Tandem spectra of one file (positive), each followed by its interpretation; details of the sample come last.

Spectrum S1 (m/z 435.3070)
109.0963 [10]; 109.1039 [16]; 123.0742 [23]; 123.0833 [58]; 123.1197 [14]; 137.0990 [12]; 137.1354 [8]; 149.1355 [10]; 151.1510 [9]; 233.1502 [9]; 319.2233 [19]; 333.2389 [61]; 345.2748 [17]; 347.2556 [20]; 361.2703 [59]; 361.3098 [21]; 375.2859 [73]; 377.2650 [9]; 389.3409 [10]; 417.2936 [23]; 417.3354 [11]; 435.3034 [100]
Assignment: Likely formula C24H44O5 ([M+Na]+, ion C24H44NaO5+). Confidence 0.75. It comes off at 602 s.
Peaks: 435.3034 = C24H44NaO5+ precursor | 417.2936 = C24H42NaO4+ | 375.2859 = C22H40NaO3+ | 361.3098 = C24H41O2+ | 345.2748 = C21H38NaO2+ | 319.2233 = C18H32NaO3+ | 233.1502 = C13H22NaO2+

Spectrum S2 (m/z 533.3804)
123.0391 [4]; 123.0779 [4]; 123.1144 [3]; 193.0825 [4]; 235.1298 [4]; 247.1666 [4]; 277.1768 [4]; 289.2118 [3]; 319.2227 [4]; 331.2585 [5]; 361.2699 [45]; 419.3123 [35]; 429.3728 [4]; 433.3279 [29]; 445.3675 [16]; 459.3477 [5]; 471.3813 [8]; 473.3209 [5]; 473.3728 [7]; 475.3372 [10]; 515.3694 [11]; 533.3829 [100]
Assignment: Likely formula C30H54O6 ([M+Na]+, ion C30H54NaO6+). Confidence 0.82. It comes off at 615 s.
Peaks: 533.3829 = C30H54NaO6+ precursor | 515.3694 = C30H52NaO5+ | 473.3209 = C27H46NaO5+ | 471.3813 = C29H52NaO3+ | 459.3477 = C29H47O4+ | 445.3675 = C29H49O3+ | 429.3728 = C29H49O2+ | 331.2585 = C20H36NaO2+ | 319.2227 = C18H32NaO3+ | 289.2118 = C17H30NaO2+ | 235.1298 = C12H20NaO3+ | 193.0825 = C9H14NaO3+

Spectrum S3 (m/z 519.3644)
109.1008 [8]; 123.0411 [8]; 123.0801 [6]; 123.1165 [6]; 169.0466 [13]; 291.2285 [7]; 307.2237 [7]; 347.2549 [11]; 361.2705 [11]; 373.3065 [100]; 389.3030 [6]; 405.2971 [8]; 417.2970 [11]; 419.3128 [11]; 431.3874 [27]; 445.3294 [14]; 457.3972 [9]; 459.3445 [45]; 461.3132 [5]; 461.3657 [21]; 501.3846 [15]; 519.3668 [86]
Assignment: Best ion formula, uncertain: C29H52NaO6+. Confidence 0.65. It comes off at 615 s.
Peaks: 519.3668 = C29H52NaO6+ precursor | 373.3065 = C23H42NaO2+ | 291.2285 = C17H32NaO2+ | 169.0466 = C6H10NaO4+ | 123.1165 = C9H15+ | 109.1008 = C8H13+

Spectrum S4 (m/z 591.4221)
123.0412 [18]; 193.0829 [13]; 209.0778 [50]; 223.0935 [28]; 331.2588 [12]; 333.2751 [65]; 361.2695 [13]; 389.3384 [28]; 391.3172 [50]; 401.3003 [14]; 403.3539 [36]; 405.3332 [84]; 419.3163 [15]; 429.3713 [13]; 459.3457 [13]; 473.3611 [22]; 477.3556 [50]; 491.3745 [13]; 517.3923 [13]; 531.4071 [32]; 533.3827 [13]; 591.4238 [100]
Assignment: Best ion formula, uncertain: C33H60NaO7+. A better scan would help confirm this. Confidence 0.70. It comes off at 618 s.
Peaks: 591.4238 = C33H60NaO7+ precursor | 491.3745 = C30H51O5+ | 459.3457 = C27H48NaO4+ | 419.3163 = C26H43O4+ | 401.3003 = C24H42NaO3+ | 361.2695 = C21H38NaO3+ | 333.2751 = C20H38NaO2+ | 331.2588 = C20H36NaO2+ | 223.0935 = C10H16NaO4+ | 209.0778 = C9H14NaO4+ | 193.0829 = C9H14NaO3+

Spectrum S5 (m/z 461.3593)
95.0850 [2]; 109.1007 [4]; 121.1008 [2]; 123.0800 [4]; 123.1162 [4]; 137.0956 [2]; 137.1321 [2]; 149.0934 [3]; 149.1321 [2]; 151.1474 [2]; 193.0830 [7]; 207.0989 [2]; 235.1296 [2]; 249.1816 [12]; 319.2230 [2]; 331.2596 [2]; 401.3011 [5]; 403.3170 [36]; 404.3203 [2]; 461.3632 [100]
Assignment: Fragments with one fitting formula: 151.1474 C11H19+, 149.1321 C11H17+, 137.1321 C10H17+, 123.1162 C9H15+, 109.1007 C8H13+, 95.0850 C7H11+. Formula candidates: C27H50NaO4+ (score 0.18, explains 96%). It comes off at 630 s.

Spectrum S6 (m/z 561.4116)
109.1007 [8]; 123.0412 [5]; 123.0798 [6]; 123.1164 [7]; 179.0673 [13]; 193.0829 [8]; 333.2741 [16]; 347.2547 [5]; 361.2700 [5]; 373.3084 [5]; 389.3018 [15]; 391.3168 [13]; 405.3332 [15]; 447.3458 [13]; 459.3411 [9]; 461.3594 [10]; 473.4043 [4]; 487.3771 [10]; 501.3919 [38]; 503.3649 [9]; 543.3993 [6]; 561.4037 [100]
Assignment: Mass differences fit H2O to 543.3993, C2H4O2 to 501.3919. Fragments with one fitting formula: 123.1164 C9H15+, 109.1007 C8H13+. It comes off at 631 s.

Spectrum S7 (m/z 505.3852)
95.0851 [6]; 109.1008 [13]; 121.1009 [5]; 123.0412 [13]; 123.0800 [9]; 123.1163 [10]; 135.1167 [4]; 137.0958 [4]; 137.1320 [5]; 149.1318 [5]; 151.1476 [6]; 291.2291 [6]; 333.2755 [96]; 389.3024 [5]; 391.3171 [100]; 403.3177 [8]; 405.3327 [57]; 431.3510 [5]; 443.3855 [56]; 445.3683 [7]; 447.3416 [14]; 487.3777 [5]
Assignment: Formula candidates: C31H53O5+ (score 0.80, explains 91%). Top candidate: [M+H]+ of C31H52O5. If C31H53O5+: fragments: 487.3777 C31H51O4+, 445.3683 C29H49O3+, 443.3855 C30H51O2+, 431.3510 C28H47O3+, 405.3327 C26H45O3+, 403.3177 C26H43O3+, 391.3171 C25H43O3+, 389.3024 C25H41O3+, 333.2755 C22H37O2+, 291.2291 C19H31O2+, 151.1476 C11H19+, 149.1318 C11H17+, 137.1320 C10H17+, 137.0958 C9H13O+, 135.1167 C10H15+, 123.1163 C9H15+, 121.1009 C9H13+, 109.1008 C8H13+, 95.0851 C7H11+. It comes off at 632 s.

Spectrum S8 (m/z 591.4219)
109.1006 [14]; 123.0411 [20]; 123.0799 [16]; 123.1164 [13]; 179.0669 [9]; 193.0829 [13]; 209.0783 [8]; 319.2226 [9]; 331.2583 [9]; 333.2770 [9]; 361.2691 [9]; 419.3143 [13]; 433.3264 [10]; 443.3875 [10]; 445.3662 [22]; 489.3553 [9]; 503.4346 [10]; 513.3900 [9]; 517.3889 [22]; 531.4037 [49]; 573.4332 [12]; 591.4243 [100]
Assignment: Likely formula C33H60O7 ([M+Na]+, ion C33H60NaO7+). A better scan would help confirm this. Confidence 0.71. It comes off at 633 s.
Peaks: 591.4243 = C33H60NaO7+ precursor | 517.3889 = C32H53O5+ | 433.3264 = C25H46NaO4+ | 361.2691 = C21H38NaO3+ | 331.2583 = C20H36NaO2+ | 319.2226 = C18H32NaO3+ | 209.0783 = C9H14NaO4+ | 193.0829 = C9H14NaO3+ | 179.0669 = C8H12NaO3+ | 123.1164 = C9H15+ | 109.1006 = C8H13+

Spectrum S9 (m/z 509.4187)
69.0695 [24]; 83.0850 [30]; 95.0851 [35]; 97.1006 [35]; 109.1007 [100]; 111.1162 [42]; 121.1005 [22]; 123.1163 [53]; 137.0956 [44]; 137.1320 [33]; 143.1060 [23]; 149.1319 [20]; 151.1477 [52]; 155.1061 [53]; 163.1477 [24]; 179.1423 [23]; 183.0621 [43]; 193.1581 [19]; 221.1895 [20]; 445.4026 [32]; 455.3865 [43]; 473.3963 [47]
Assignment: Best ion formula, uncertain: C31H57O5+. Confidence 0.65. It comes off at 646 s.
Peaks: 473.3963 = C31H53O3+ | 455.3865 = C31H51O2+ | 445.4026 = C30H53O2+ | 221.1895 = C15H25O+ | 193.1581 = C13H21O+ | 179.1423 = C12H19O+ | 163.1477 = C12H19+ | 155.1061 = C9H15O2+ | 151.1477 = C11H19+ | 149.1319 = C11H17+ | 143.1060 = C8H15O2+ | 137.1320 = C10H17+ | 137.0956 = C9H13O+ | 123.1163 = C9H15+ | 121.1005 = C9H13+ | 111.1162 = C8H15+ | 109.1007 = C8H13+ | 97.1006 = C7H13+ | 95.0851 = C7H11+ | 83.0850 = C6H11+ | 69.0695 = C5H9+

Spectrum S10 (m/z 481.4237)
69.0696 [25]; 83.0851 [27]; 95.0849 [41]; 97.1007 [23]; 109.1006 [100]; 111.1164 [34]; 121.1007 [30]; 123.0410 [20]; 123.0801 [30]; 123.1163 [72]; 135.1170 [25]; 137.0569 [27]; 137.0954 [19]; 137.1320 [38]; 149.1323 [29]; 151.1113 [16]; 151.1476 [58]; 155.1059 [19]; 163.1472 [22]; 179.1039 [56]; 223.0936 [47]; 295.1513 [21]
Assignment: Formula candidates: C30H57O4+ (score 0.68, explains 76%). Top candidate: [M+H]+ of C30H56O4. If C30H57O4+: peaks explained: 163.1472 C12H19+, 155.1059 C9H15O2+, 151.1476 C11H19+, 151.1113 C10H15O+, 149.1323 C11H17+, 137.1320 C10H17+, 137.0954 C9H13O+, 135.1170 C10H15+, 123.1163 C9H15+, 121.1007 C9H13+, 111.1164 C8H15+, 109.1006 C8H13+, 97.1007 C7H13+, 95.0849 C7H11+, 83.0851 C6H11+, 69.0696 C5H9+. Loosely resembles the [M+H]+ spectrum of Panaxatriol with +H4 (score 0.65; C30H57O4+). It comes off at 647 s.

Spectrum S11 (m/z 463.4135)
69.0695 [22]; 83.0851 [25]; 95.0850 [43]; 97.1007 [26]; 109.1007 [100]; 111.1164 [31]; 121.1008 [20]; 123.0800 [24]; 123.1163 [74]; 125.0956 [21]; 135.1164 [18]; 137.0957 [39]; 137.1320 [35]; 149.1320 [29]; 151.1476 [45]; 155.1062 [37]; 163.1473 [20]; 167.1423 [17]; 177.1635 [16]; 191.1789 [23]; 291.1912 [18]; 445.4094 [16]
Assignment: Best ion formula, uncertain: C30H55O3+. Confidence 0.88. It comes off at 655 s.
Peaks: 191.1789 = C14H23+ | 177.1635 = C13H21+ | 167.1423 = C11H19O+ | 163.1473 = C12H19+ | 155.1062 = C9H15O2+ | 151.1476 = C11H19+ | 149.1320 = C11H17+ | 137.1320 = C10H17+ | 137.0957 = C9H13O+ | 135.1164 = C10H15+ | 125.0956 = C8H13O+ | 123.1163 = C9H15+ | 121.1008 = C9H13+ | 111.1164 = C8H15+ | 109.1007 = C8H13+ | 97.1007 = C7H13+ | 95.0850 = C7H11+ | 83.0851 = C6H11+ | 69.0695 = C5H9+

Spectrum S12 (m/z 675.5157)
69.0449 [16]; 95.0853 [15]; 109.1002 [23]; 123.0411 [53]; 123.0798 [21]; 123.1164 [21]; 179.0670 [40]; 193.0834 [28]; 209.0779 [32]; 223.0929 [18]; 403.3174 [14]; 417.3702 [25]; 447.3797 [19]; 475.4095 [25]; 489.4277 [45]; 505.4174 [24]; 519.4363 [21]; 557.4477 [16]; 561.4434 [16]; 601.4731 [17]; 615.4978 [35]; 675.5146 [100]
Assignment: Fragments with one fitting formula: 123.1164 C9H15+, 95.0853 C7H11+, 69.0449 C3H5N2+. It comes off at 668 s.

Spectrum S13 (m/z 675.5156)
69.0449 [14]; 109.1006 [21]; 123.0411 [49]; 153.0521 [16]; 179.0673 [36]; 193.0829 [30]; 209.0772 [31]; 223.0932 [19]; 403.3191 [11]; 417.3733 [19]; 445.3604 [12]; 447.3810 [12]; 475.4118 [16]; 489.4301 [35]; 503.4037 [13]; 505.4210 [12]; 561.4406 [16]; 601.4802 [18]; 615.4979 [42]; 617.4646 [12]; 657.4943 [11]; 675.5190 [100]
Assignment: Fragments with one fitting formula: 109.1006 C8H13+, 69.0449 C3H5N2+. It comes off at 669 s.

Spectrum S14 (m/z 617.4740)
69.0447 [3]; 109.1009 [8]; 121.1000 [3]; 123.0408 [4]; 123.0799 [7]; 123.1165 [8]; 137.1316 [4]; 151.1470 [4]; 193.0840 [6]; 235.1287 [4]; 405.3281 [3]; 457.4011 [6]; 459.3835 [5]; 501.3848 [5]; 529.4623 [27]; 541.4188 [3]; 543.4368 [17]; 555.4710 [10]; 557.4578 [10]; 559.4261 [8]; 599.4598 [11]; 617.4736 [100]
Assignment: Likely formula C36H66O6 ([M+Na]+, ion C36H66NaO6+). Confidence 0.88. It comes off at 670 s.
Peaks: 617.4736 = C36H66NaO6+ precursor | 599.4598 = C36H64NaO5+ | 557.4578 = C36H61O4+ | 555.4710 = C35H64NaO3+ | 541.4188 = C33H58NaO4+ | 529.4623 = C35H61O3+ | 459.3835 = C30H51O3+ | 235.1287 = C12H20NaO3+ | 151.1470 = C11H19+ | 137.1316 = C10H17+ | 123.1165 = C9H15+ | 121.1000 = C9H13+ | 109.1009 = C8H13+

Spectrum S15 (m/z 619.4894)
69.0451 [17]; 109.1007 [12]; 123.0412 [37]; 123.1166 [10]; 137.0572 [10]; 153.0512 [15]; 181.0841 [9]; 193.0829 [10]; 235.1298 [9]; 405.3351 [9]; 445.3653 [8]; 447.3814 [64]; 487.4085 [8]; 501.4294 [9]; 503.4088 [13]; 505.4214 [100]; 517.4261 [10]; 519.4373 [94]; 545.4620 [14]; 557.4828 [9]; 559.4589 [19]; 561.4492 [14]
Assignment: Fragments with one fitting formula: 123.1166 C9H15+, 109.1007 C8H13+, 69.0451 C3H5N2+. It comes off at 671 s.

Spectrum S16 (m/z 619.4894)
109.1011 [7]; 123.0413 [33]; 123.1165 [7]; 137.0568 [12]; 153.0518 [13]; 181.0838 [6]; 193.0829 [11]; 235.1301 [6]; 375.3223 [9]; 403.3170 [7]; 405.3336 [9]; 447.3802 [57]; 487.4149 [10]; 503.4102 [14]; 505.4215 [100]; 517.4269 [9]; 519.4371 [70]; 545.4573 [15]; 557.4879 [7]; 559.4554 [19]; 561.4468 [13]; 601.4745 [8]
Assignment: Fragments with one fitting formula: 123.1165 C9H15+, 109.1011 C8H13+. It comes off at 672 s.

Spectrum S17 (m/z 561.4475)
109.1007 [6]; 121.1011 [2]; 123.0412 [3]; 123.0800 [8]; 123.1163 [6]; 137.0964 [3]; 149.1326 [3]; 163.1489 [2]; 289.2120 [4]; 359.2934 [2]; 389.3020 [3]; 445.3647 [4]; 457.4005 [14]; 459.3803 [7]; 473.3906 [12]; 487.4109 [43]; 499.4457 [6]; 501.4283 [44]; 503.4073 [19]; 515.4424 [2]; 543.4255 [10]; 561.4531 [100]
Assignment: Mass differences fit C2H4O2 to 501.4283. Fragments with one fitting formula: 149.1326 C11H17+, 137.0964 C9H13O+, 123.1163 C9H15+, 121.1011 C9H13+, 109.1007 C8H13+. Formula candidates: C30H61N2O7+ (score 0.39, explains 88%). It comes off at 676 s.

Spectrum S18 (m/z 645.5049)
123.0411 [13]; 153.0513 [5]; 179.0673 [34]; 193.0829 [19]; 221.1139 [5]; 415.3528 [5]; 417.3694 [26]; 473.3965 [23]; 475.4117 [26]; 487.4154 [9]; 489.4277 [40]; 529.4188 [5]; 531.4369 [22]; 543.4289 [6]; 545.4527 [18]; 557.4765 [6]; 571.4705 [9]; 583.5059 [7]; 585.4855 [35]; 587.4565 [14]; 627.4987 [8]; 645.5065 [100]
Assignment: Best ion formula, uncertain: C38H70NaO6+. Confidence 0.72. It comes off at 676 s.
Peaks: 645.5065 = C38H70NaO6+ precursor | 627.4987 = C38H68NaO5+ | 583.5059 = C37H68NaO3+ | 557.4765 = C33H65O6+ | 529.4188 = C32H58NaO4+ | 487.4154 = C32H55O3+ | 221.1139 = C11H18NaO3+ | 193.0829 = C9H14NaO3+ | 179.0673 = C8H12NaO3+ | 153.0513 = C6H10NaO3+

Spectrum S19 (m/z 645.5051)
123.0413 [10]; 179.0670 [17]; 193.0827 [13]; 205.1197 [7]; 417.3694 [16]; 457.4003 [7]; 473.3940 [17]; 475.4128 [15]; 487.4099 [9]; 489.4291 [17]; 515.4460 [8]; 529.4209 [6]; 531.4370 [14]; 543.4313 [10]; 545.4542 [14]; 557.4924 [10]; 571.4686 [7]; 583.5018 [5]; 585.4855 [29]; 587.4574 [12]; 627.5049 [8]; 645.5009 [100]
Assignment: Best ion formula, uncertain: C38H70NaO6+. Confidence 0.72. It comes off at 679 s.
Peaks: 645.5009 = C38H70NaO6+ precursor | 583.5018 = C37H68NaO3+ | 529.4209 = C32H58NaO4+ | 515.4460 = C34H59O3+ | 205.1197 = C11H18NaO2+ | 193.0827 = C9H14NaO3+ | 179.0670 = C8H12NaO3+

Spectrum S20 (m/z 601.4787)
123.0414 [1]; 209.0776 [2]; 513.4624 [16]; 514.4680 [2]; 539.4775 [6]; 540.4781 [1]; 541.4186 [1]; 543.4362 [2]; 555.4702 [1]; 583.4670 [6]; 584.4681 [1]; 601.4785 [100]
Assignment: Best ion formula, uncertain: C36H66NaO5+. Confidence 0.51. It comes off at 683 s.
Peaks: 601.4785 = C36H66NaO5+ precursor | 583.4670 = C36H64NaO4+ | 555.4702 = C35H64NaO3+ | 541.4186 = C33H58NaO4+ | 539.4775 = C35H64NaO2+ | 209.0776 = C9H14NaO4+

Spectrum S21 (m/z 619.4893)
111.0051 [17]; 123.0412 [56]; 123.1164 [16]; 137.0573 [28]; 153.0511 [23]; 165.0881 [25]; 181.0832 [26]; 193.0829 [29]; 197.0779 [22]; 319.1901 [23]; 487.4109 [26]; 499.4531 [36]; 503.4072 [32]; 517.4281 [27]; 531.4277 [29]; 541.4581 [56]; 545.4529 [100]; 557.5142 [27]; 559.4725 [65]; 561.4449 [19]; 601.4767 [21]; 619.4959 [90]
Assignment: Mass differences fit H2O to 601.4767. Fragments with one fitting formula: 123.1164 C9H15+. It comes off at 684 s.

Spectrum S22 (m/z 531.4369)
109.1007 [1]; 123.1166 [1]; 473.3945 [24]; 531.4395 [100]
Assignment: Formula candidates: C29H59N2O6+ (score 0.70, explains 100%). Top candidate: [M+H]+ of C29H58N2O6. If C29H59N2O6+: fragments: 473.3945 C26H53N2O5+, 123.1166 C9H15+, 109.1007 C8H13+. It comes off at 685 s.

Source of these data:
Mass spectrometer: LTQ Orbitrap Elite
This injection: material: sea spray aerosol on filter; run type: standard
Data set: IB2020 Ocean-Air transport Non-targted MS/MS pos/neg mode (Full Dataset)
